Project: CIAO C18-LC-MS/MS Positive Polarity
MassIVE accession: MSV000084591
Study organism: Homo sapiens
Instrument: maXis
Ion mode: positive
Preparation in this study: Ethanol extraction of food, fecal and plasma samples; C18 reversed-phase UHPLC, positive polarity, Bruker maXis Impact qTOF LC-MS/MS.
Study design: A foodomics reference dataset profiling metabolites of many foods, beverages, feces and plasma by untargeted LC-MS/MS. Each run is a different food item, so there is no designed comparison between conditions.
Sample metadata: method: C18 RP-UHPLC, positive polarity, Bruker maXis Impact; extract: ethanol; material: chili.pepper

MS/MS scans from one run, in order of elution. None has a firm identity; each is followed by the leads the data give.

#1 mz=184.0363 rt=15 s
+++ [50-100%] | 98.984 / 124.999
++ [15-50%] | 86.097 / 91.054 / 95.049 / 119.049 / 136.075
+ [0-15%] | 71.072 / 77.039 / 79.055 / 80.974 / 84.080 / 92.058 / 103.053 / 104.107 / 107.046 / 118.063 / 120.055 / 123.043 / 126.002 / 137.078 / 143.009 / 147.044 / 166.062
Fragments with one fitting formula: 91.054 C7H7+. Often a marker: 91.054 (benzyl or tropylium); isomers are possible. Formula candidates: C4H11NO5P+ (63% of fragment height). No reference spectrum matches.

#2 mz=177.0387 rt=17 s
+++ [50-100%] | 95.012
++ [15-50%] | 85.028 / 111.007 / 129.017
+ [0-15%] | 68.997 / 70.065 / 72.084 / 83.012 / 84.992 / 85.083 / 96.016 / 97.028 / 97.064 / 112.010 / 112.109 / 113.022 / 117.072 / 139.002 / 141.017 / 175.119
Fragments with one fitting formula: 111.007 C5H3O3+, 85.028 C4H5O2+. No formula scored well. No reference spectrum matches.

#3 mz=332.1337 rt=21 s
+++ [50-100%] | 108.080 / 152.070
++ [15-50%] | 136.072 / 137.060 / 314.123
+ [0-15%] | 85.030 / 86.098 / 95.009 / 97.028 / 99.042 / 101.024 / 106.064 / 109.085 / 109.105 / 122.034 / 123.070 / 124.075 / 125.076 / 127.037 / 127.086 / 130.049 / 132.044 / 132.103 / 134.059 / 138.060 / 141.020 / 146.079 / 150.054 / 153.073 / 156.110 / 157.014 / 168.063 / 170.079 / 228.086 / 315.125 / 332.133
Tentatively Pyridoxine + O-Hex, Cc1ncc(COC2OC(CO)C(O)C(O)C2O)c(CO)c1O or a related isomer (C14H21NO8, [M+H]+). Likely class: Pyridines and derivatives. Estimated probability 0.65.
Chance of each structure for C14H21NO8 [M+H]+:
Pyridoxine + O-Hex, Cc1ncc(COC2OC(CO)C(O)C(O)C2O)c(CO)c1O 23%
Cc1ncc(COCC2OC(O)C(O)C(O)C2O)c(CO)c1O 6%
Cc1ncc(COC2(CO)OC(CO)C(O)C2O)c(CO)c1O 4%
other 67%
Annotated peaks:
m/z 106.064 C7H8N+
m/z 108.080 C7H10N+
m/z 124.075 C7H10NO+
m/z 130.049 C5H8NO3+
m/z 132.044 C8H6NO+
m/z 132.103 C6H14NO2+
m/z 134.059 C8H8NO+ (C6H14O7 lost)
m/z 137.060 C8H9O2+ (C6H13NO6 lost)
m/z 152.070 C8H10NO2+ (C6H12O6 lost)
m/z 314.123 C14H20NO7+ (H2O lost)
m/z 332.133 C14H22NO8+ (precursor)
